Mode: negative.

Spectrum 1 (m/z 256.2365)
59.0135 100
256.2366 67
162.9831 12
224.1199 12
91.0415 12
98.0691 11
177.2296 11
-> Likely formula C16H32O2 ([M-H]-, ion C16H31O2-). The selected precursor is its M+1 isotope peak. Retention 9.1 min. CE 35.

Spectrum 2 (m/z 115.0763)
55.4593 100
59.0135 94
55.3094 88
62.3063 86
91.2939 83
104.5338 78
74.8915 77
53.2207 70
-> Ion formula C6H11O2-; adduct and structure open. A better scan would help confirm this. Much of the strong signal is not assigned to this ion. The spectrum may be mixed. Retention 9.1 min. CE 35.

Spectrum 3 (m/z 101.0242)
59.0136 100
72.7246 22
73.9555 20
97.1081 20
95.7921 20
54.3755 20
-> Likely formula C4H6O3 ([M-H]-, ion C4H5O3-). Much of the strong signal is not assigned to this ion. Retention 9.0 min. CE 35.

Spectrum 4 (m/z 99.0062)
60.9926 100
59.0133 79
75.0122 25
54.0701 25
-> Reads as salt cluster ion (C2H4O3Na-). A better scan would help confirm this. The spectrum may be mixed. Retention 9.1 min. CE 35.

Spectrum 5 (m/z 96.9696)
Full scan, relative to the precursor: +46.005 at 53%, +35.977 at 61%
78.9587 100 CClO2- (H2O lost)
60.9928 42 CHO3- (HCl lost)
64.1309 4
79.0743 4
58.3309 3
50.3608 3
-> Likely formula CH3ClO3 ([M-H]-, ion CH2ClO3-). A better scan would help confirm this. Retention 9.1 min. CE 35.
Possible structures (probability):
chloromethanetriol, OC(O)(O)Cl as [M-H]-, p=0.34
Carbonic acid, O=C(O)O as [M+Cl]-, p=0.07
not listed, p=0.59

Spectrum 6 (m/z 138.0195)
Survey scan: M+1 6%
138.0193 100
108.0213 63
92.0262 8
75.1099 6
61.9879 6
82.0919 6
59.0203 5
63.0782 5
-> Ion formula C6H4NO3-; adduct and structure open. Retention 9.0 min. CE 35.

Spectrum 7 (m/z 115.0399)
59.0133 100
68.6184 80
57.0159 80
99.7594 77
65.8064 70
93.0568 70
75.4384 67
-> Ion formula C5H7O3-; adduct and structure open. Much of the strong signal is not assigned to this ion. The spectrum may be mixed. Retention 9.1 min. CE 35.

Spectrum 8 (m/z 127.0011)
59.0136 100 C2H3O2- (CHNaO2 lost)
55.4215 13
76.1989 12
95.7342 12
61.3799 10
-> Likely formula C3H6O4 ([M+Na-2H]-, ion C3H4NaO4-). This ion alone may not settle the call. Retention 9.0 min. CE 35.

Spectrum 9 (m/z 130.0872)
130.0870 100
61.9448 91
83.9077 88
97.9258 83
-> Ion formula probably C6H12NO2-. Much of the strong signal is not assigned to this ion. Retention 9.1 min. CE 35.

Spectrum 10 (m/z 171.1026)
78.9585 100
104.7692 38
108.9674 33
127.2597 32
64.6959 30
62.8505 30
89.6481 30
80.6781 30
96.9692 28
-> Ion formula probably C9H15O3-. Much of the strong signal is not assigned to this ion. The spectrum may be mixed. Retention 9.1 min. CE 35.

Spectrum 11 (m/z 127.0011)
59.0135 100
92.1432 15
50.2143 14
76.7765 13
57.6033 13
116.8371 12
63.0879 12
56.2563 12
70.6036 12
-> Ion formula C3H4NaO4-; adduct and structure open. This ion alone may not settle the call. Much of the strong signal is not assigned to this ion. Retention 9.1 min. CE 35.

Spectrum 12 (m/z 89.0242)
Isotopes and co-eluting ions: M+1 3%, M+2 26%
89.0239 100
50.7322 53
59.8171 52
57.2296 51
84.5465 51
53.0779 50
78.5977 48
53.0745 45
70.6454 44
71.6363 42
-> Ion formula C3H5O3-; adduct and structure open. A better scan would help confirm this. Much of the strong signal is not assigned to this ion. Retention 9.1 min. CE 35.

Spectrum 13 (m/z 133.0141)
59.0135 100 C2H3O2- (C2H2O3 lost)
115.0031 61 C4H3O4- (H2O lost)
71.0134 51 C3H3O2- (CH2O3 lost)
52.0772 14
88.9128 13
95.9760 12
-> [M-H]- of C4H6O5; best candidate, uncertain: Malic acid, O=C(O)CC(O)C(=O)O. The spectrum may be mixed. Retention 9.1 min. CE 35.
Possible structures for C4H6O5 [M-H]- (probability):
Malic acid, O=C(O)CC(O)C(=O)O, p=0.57
2,3-dihydroxy-4-oxobutanoic acid, O=CC(O)C(O)C(=O)O, p=0.13
not listed, p=0.30

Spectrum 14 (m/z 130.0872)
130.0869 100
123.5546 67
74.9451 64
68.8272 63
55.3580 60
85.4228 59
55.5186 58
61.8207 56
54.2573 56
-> Ion formula C6H12NO2-; adduct and structure open. A better scan would help confirm this. Much of the strong signal is not assigned to this ion. Retention 9.0 min. CE 35.

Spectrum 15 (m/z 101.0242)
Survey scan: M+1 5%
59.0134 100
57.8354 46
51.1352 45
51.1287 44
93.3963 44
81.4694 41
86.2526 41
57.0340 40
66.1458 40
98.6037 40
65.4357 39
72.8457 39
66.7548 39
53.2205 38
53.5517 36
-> Likely formula C4H6O3 ([M-H]-, ion C4H5O3-). Much of the strong signal is not assigned to this ion. Retention 9.1 min. CE 35.

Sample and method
Source: Vibrio cholerae
Mass spectrometer: Thermo Fusion Orbitrap
Sample metadata: method: hilic neg; strain: N16961 background; material: bacterial cells
Data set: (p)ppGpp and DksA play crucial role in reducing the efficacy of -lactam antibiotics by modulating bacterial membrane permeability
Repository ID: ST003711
